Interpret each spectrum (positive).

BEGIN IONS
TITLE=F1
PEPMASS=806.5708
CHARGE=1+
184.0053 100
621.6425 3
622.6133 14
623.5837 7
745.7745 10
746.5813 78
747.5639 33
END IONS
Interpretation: Tentative composition C46H81NO8P+. A better scan would help confirm this. RT = 53.8 min

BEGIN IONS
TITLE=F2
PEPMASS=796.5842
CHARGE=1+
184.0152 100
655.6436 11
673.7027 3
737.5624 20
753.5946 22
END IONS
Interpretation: Tentative composition C45H83NO8P+. RT = 55.1 min.
Peak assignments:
- 184.0152 = C7H7NO3P+

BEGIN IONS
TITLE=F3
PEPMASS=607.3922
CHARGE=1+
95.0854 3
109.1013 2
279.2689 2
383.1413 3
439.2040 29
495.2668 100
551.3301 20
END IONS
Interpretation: C38H56O4P+; most likely C38H55O4P as [M+H]+. No structure assigned. Class: Organic phosphoric acids and derivatives. Estimated probability 0.88. RT = 55.1 min.
Peak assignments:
- 439.2040 = C26H32O4P+
- 495.2668 = C30H40O4P+
- 551.3301 = C34H48O4P+ loss of C4H8
Possible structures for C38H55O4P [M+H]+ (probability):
- 0.16 CC(C)(C)c1ccc(OP(=O)(Oc2ccc(C(C)(C)C)cc2C(C)(C)C)Oc2ccc(C(C)(C)C)cc2C(C)(C)C)cc1 (in silico)
- 0.04 (2-tert-butylphenyl) bis(2,4-ditert-butylphenyl) phosphate, CC(C)(C)c1ccc(OP(=O)(Oc2ccccc2C(C)(C)C)Oc2ccc(C(C)(C)C)cc2C(C)(C)C)c(C(C)(C)C)c1
- 0.80 not listed

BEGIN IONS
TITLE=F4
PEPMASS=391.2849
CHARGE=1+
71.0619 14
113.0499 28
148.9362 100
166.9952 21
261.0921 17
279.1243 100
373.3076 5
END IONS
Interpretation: Tentative composition C24H39O4+. A better scan would help confirm this. Some main peaks are unassigned, so the spectrum may be mixed. RT = 53.5 min

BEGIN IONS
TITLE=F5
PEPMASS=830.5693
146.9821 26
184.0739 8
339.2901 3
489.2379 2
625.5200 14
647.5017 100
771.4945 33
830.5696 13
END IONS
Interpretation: C46H82NNaO8P+; most likely C46H82NO8P as [M+Na]+. No structure assigned. Class: Glycerophospholipids. Estimated probability 0.78. RT = 54.4 min.
Peak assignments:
- 146.9821 = C2H5NaO4P+
- 771.4945 = C43H73NaO8P+ loss of C3H9N
- 830.5696 = C46H82NNaO8P+ precursor

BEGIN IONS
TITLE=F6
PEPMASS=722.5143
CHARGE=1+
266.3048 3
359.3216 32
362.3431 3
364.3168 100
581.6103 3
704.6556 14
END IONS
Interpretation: Composition C41H73NO7P+; not identified further. A better scan would help confirm this. Some main peaks are unassigned, so the spectrum may be mixed. RT = 53.5 min

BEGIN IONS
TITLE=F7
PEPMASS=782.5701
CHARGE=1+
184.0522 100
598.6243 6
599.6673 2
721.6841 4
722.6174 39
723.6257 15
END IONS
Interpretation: Likely the lipid PC 36:4 (C44H80NO8P, [M+H]+). Estimated probability 0.84. RT = 54.5 min

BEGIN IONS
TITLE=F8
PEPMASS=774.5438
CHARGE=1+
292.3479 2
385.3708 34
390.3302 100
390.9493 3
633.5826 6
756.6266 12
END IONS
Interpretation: Likely the lipid PE 40:6 (C45H78NO8P, [M+H-H2O]+). A better scan would help confirm this. Estimated probability 0.76. RT = 55.2 min.
Peak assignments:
- 385.3708 = C27H47N+•

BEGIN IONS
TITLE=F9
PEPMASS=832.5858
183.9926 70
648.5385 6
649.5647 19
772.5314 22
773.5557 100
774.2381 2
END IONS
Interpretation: Tentative composition C48H83NO8P+. A better scan would help confirm this. Estimated probability 0.75. RT = 54.6 min.
Peak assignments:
- 183.9926 = C7H5O4P+•
- 648.5385 = C43H70NO3+
- 772.5314 = C45H75NO7P+ loss of C3H8O

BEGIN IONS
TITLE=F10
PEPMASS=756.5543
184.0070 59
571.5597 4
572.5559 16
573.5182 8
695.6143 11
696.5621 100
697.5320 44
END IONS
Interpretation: Tentative composition C42H79NO8P+. A better scan would help confirm this. RT = 53.9 min

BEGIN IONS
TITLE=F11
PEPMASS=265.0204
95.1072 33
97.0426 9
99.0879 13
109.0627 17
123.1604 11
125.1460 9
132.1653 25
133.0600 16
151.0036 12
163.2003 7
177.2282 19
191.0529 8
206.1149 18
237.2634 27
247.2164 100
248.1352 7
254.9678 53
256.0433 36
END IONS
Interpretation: Likely inorganic or metal-containing ion. A better scan would help confirm this. Estimated probability 0.78. RT = 55.3 min

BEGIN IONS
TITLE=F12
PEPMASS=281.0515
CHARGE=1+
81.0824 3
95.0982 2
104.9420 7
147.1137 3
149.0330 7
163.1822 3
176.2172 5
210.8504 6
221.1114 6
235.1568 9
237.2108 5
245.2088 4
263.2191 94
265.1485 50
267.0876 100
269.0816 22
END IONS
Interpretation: Tentative composition C12H14N2O2PS+. Another ion of the same compound would help confirm this. RT = 55.3 min

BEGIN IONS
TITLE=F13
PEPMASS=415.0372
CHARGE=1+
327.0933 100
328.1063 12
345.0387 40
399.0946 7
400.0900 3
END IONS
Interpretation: Likely inorganic or metal-containing ion. A better scan would help confirm this. Estimated probability 0.78. RT = 55.3 min

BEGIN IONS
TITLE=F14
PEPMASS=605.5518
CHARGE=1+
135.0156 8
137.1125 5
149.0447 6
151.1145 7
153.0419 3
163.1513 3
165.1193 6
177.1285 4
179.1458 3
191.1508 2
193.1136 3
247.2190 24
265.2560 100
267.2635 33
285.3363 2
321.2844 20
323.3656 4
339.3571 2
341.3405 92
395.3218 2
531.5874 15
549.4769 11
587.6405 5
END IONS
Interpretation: Tentative composition C39H73O4+. RT = 53.1 min

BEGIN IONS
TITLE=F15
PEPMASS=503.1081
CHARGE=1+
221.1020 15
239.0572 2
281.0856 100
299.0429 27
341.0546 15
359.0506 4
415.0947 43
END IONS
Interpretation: Likely siloxane background ion. A better scan would help confirm this. Estimated probability 0.93. RT = 55.3 min

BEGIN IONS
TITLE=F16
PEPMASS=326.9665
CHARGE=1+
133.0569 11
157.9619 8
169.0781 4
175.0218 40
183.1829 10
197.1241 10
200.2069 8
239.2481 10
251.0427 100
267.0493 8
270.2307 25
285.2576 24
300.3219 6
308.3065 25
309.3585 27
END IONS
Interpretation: Likely inorganic or metal-containing ion. A better scan would help confirm this. Estimated probability 0.78. RT = 55.3 min

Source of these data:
Species: Homo sapiens
MS platform: LTQ Orbitrap Velos
Sample: method: lipidomics LC-MS/MS, positive mode, HSS T3, LTQ Orbitrap Velos; time: 48 h; treatment: mock infection (no virus); material: primary lung fibroblasts
Title: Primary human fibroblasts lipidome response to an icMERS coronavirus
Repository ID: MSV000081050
